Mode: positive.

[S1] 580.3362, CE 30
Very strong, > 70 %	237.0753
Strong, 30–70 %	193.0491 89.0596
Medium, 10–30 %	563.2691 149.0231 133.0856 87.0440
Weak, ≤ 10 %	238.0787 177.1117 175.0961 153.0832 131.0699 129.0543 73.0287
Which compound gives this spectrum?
By mass alone: 131.0699 C6H11O3+, 129.0543 C6H9O3+, 89.0596 C4H9O2+, 87.0440 C4H7O2+, 73.0287 C3H5O2+. The spectrum may be mixed. RT 9.2 min.

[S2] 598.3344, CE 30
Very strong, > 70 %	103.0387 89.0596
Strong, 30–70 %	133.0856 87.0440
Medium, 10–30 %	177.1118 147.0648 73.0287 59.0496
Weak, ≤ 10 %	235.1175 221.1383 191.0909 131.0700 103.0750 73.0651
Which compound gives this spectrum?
Tentative formulas, best first: C27H53NO11P+, score 0.77. The first would be C27H52NO11P as [M+H]+. If C27H53NO11P+: fragments: 235.1175 C10H19O6+, 221.1383 C10H21O5+, 191.0909 C8H15O5+, 177.1118 C8H17O4+, 147.0648 C6H11O4+, 131.0700 C6H11O3+, 103.0750 C5H11O2+, 103.0387 C4H7O3+, 89.0596 C4H9O2+, 87.0440 C4H7O2+, 73.0651 C4H9O+, 73.0287 C3H5O2+, 59.0496 C3H7O+. The spectrum may be mixed. RT 9.3 min.

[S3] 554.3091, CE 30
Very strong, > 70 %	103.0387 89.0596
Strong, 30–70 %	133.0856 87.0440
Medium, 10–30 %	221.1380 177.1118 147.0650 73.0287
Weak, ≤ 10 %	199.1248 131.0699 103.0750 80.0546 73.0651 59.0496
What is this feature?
By mass alone: 131.0699 C6H11O3+, 103.0750 C5H11O2+, 103.0387 C4H7O3+, 89.0596 C4H9O2+, 87.0440 C4H7O2+, 73.0651 C4H9O+, 73.0287 C3H5O2+, 59.0496 C3H7O+. Tentative formulas, best first: C25H49NO10P+, score 0.21; C32H44NO7+, score 0.14. The spectrum may be mixed. RT 9.0 min.

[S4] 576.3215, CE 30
Very strong, > 70 %	103.0387 [C4H7O3+] 89.0596 [C4H9O2+]
Strong, 30–70 %	133.0856 87.0440 [C4H7O2+]
Medium, 10–30 %	177.1118 [C8H17O4+] 147.0648 [C6H11O4+] 131.0700 [C6H11O3+] 73.0287 [C3H5O2+] 59.0497 [C3H7O+]
Weak, ≤ 10 %	235.1176 [C10H19O6+] 221.1382 [C10H21O5+] 191.0910 [C8H15O5+] 103.0751 [C5H11O2+] 73.0651 [C4H9O+]
Which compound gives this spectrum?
Ion C24H50NO14+, likely [M+NH4]+ of C24H46O14; structure open. Class: Carboxylic acids and derivatives. (p = 0.80) The spectrum may be mixed. RT 9.2 min.
Structure candidates for C24H46O14 [M+NH4]+, most likely first: COC(=O)CCOCCOCCOCCOCCOCCOCCOCCOCCOCCOCC(=O)O, p=14% | O=CCOCCOCCOCCOCCOCCOCCOCCOCCOCCOCCOCC(=O)O, p=14% | CC(=O)OCCOCCOCCOCCOCCOCCOCCOCCOCCOCCOCC(=O)O, p=14% | COC(=O)COCCOCCOCCOCCOCCOCCOCCOCCOCCOCC(=O)OC, p=4% | other, p=54%

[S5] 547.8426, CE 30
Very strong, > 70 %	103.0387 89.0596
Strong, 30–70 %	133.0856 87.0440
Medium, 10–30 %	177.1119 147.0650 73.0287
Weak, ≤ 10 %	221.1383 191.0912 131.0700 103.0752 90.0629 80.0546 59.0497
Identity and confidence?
By mass alone: 131.0700 C6H11O3+, 103.0752 C5H11O2+, 103.0387 C4H7O3+, 89.0596 C4H9O2+, 87.0440 C4H7O2+, 73.0287 C3H5O2+, 59.0497 C3H7O+. The spectrum may be mixed. RT 9.0 min.

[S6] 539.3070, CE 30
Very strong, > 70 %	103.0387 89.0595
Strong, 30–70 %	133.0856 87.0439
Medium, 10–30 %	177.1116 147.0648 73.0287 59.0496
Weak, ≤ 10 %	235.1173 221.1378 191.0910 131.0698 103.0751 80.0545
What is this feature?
By mass alone: 103.0751 C5H11O2+, 103.0387 C4H7O3+, 89.0595 C4H9O2+, 87.0439 C4H7O2+, 73.0287 C3H5O2+, 59.0496 C3H7O+. Tentative formulas, best first: C25H47O12+, score 0.47; C26H43N4O8+, score 0.10. The spectrum may be mixed. RT 9.0 min.

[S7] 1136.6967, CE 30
Very strong, > 70 %	1136.6974 [C50H106NO26+ precursor] 89.0596 [C4H9O2+]
Strong, 30–70 %	133.0856 87.0440 [C4H7O2+]
Medium, 10–30 %	1119.6715 [C50H103O26+ loss of NH3] 177.1118 [C8H17O4+]
Weak, ≤ 10 %	1120.6721 283.1746 221.1383 [C10H21O5+] 175.0961 [C8H15O4+] 131.0700 [C6H11O3+] 130.0861 117.0906 113.0595
Best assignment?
Tentatively OCCOCCOCCOCCOCCOCCOCCOCCOCCOCCOCCOCCOCCOCCOCCOCCOCCOCCOCCOCCOCCOCCOCCOCCOCCO (C50H102O26, [M+NH4]+). (p = 0.65). RT 9.0 min.
Structure candidates for C50H102O26 [M+NH4]+, most likely first: OCCOCCOCCOCCOCCOCCOCCOCCOCCOCCOCCOCCOCCOCCOCCOCCOCCOCCOCCOCCOCCOCCOCCOCCOCCO, p=65% | other, p=35%

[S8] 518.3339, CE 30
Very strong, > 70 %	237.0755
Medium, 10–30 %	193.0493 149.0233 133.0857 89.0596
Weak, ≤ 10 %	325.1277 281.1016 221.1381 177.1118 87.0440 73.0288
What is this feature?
By mass alone: 89.0596 C4H9O2+. RT 9.1 min.

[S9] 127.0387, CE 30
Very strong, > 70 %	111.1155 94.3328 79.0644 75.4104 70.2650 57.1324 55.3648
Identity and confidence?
The ion is C6H7O3+. This ion alone may not settle the call. Some main peaks are unassigned, so the spectrum may be mixed. RT 9.0 min.

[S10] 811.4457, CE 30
Very strong, > 70 %	455.3514 [C30H47O3+]
Strong, 30–70 %	437.3408 [C30H45O2+] 141.0179 [C6H5O4+] 95.0854 [C7H11+]
Medium, 10–30 %	215.1794 [C16H23+] 203.1794 [C15H23+] 189.1635 [C14H21+] 161.1323 [C12H17+] 149.1323 [C11H17+] 135.1166 [C10H15+] 121.1010 [C9H13+] 109.1011 [C8H13+] 107.0854 [C8H11+] 85.0285 [C4H5O2+]
What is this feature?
[M+H]+ of C42H66O15; probably Spinasaponin B, CC1(C)CCC2(C(=O)O)CCC3(C)C(=CCC4C5(C)CCC(OC6OC(C(=O)O)C(O)C(OC7OC(CO)C(O)C(O)C7O)C6O)C(C)(CO)C5CCC43C)C2C1 or a near isomer. Class: Prenol lipids. (p = 0.90). RT 9.2 min.

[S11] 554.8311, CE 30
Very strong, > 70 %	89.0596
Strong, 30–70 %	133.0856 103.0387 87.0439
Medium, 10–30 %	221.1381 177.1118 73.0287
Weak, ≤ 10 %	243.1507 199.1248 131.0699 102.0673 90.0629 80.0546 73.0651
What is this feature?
By mass alone: 131.0699 C6H11O3+, 103.0387 C4H7O3+, 89.0596 C4H9O2+, 87.0439 C4H7O2+, 73.0651 C4H9O+, 73.0287 C3H5O2+. The spectrum may be mixed. RT 9.0 min.

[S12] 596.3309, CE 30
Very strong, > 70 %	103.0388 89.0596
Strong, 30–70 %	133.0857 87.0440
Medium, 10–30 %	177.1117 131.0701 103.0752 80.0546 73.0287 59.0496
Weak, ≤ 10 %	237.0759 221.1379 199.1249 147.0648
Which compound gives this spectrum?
By mass alone: 131.0701 C6H11O3+, 103.0752 C5H11O2+, 103.0388 C4H7O3+, 89.0596 C4H9O2+, 87.0440 C4H7O2+, 73.0287 C3H5O2+, 59.0496 C3H7O+. RT 9.3 min.

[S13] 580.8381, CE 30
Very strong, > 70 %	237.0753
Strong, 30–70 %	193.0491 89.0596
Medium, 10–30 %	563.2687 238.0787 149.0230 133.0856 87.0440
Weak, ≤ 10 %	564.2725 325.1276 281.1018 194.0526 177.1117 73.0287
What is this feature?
By mass alone: 89.0596 C4H9O2+, 87.0440 C4H7O2+. The spectrum may be mixed. RT 9.2 min.

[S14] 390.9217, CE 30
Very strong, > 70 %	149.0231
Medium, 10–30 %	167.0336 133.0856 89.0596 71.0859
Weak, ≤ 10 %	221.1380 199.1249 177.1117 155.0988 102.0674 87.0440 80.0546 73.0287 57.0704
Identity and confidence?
By mass alone: 89.0596 C4H9O2+, 73.0287 C3H5O2+, 71.0859 C5H11+, 57.0704 C4H9+. The spectrum may be mixed. RT 9.0 min.

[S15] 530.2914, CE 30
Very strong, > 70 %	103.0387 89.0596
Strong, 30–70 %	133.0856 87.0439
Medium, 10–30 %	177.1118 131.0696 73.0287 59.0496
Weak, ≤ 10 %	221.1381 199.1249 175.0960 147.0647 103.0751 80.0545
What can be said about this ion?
By mass alone: 103.0751 C5H11O2+, 103.0387 C4H7O3+, 89.0596 C4H9O2+, 87.0439 C4H7O2+, 73.0287 C3H5O2+, 59.0496 C3H7O+. RT 9.0 min.

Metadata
Acquired on: Thermo Scientific Q Exactive Plus
MassIVE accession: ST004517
